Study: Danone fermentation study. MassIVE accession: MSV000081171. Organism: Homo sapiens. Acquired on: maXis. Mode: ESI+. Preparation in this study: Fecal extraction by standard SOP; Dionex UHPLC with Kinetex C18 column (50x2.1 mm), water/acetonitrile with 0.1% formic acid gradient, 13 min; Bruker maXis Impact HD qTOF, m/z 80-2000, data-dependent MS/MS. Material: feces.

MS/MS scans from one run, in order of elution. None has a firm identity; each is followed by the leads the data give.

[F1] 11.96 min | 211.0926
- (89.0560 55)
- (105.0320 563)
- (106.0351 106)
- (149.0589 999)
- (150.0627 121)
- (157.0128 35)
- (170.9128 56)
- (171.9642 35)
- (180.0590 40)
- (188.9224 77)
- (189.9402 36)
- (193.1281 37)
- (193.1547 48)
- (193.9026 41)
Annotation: Best ion formula, uncertain: C9H16NaO4+. This scan alone may not settle the call.

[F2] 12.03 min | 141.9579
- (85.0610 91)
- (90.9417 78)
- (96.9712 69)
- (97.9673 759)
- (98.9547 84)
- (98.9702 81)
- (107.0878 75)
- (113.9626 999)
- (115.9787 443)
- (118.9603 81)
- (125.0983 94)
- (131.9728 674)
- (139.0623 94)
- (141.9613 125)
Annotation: Reads as inorganic or metal-containing ion. Confidence 0.80.

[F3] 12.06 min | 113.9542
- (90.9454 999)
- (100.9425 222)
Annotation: Reads as inorganic or metal-containing ion. Confidence 0.80.

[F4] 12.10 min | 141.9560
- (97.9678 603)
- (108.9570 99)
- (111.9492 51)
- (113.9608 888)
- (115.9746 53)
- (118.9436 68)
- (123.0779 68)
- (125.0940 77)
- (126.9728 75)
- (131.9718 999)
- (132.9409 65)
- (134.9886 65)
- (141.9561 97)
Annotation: Reads as inorganic or metal-containing ion. Confidence 0.80.

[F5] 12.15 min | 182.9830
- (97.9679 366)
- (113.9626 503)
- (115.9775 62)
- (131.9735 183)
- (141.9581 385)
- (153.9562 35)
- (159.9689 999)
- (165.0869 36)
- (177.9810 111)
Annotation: Reads as inorganic or metal-containing ion. Confidence 0.80.

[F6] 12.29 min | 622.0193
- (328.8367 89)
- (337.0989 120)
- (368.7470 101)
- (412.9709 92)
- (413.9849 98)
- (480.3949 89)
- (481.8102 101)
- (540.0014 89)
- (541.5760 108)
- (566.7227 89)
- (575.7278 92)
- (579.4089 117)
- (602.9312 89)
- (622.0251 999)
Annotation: Reads as inorganic or metal-containing ion. Confidence 0.65.

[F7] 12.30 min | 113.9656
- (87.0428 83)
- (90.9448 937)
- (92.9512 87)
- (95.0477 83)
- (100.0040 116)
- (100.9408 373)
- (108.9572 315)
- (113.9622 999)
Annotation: Reads as inorganic or metal-containing ion. This scan alone may not settle the call. Confidence 0.76.

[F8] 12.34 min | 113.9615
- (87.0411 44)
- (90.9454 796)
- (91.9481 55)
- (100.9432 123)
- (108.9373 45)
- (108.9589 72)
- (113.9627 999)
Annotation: Reads as inorganic or metal-containing ion. This scan alone may not settle the call. Confidence 0.78.

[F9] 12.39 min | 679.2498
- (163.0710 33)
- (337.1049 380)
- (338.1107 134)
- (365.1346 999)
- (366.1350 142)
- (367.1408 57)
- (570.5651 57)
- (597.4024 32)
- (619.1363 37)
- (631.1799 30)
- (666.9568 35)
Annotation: Ranked ion formulas (unconfirmed): C35H39N2O12+ (score 0.09, explains 56%).

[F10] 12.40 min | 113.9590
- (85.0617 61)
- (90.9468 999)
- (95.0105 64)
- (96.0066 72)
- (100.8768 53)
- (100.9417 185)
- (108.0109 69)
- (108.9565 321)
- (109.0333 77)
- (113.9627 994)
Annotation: Reads as inorganic or metal-containing ion. Confidence 0.80.

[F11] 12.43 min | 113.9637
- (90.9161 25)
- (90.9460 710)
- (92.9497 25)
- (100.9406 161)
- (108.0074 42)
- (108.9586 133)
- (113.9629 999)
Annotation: Reads as inorganic or metal-containing ion. Confidence 0.80.

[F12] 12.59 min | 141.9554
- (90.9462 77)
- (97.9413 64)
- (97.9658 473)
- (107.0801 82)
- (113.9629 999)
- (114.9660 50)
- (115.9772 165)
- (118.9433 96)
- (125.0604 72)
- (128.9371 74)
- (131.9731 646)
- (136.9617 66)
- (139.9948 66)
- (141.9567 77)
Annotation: Reads as inorganic or metal-containing ion. Confidence 0.80.

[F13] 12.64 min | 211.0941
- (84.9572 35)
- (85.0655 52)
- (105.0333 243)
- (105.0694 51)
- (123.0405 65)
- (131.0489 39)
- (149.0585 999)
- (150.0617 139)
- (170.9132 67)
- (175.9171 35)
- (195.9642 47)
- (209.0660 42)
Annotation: Best ion formula, uncertain: C9H16NaO4+. This scan alone may not settle the call.

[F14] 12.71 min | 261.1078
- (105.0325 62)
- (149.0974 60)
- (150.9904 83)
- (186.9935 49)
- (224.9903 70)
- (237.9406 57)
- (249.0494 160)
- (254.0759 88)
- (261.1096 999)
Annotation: Best ion formula, uncertain: C13H18NaO4+. This ion alone may not settle the call.

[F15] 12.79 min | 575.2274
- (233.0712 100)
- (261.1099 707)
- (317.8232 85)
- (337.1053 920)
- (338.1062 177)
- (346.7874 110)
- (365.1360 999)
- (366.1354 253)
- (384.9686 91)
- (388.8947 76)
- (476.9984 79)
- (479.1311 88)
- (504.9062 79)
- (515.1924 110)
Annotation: Best ion formula, uncertain: C31H36NaO9+. This scan alone may not settle the call. Confidence 0.64.
Peaks:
  337.1053 = C20H17O5+

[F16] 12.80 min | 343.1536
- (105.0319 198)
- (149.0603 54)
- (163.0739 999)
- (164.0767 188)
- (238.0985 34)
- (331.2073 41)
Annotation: Likely Di(propylene glycol) dibenzoate, CC(COCC(C)OC(=O)c1ccccc1)OC(=O)c1ccccc1 (C20H22O5, [M+H]+). This scan alone may not settle the call. Confidence 0.76.
Peaks:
  163.0739 = C10H11O2+
Structure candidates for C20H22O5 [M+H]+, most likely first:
  Di(propylene glycol) dibenzoate, CC(COCC(C)OC(=O)c1ccccc1)OC(=O)c1ccccc1 (0.76)
  2-(2-benzoyloxypropoxy)propyl benzoate, CC(COC(=O)c1ccccc1)OCC(C)OC(=O)c1ccccc1 (0.04)
  not listed (0.20)

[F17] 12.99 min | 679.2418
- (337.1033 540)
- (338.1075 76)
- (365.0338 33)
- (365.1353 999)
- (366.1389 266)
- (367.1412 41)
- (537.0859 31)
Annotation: Best ion formula, uncertain: C35H35N8O5S+. This scan alone may not settle the call. Confidence 0.74.
Structure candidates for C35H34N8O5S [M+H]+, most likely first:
  [C-]#[N+]C(=Cc1cc2c(s1)-c1ccc(N(C)CCOC(=O)NCc3ccc(COc4nc(N)nc5nc[nH]c45)cc3)cc1C2(C)C)C(=O)OC (0.19)
  COC(=O)C(C#N)=Cc1cc2c(s1)-c1ccc(N(C)CCOC(=O)NCc3ccc(COc4nc(N)nc5nc[nH]c45)cc3)cc1C2(C)C (0.10)
  not listed (0.71)
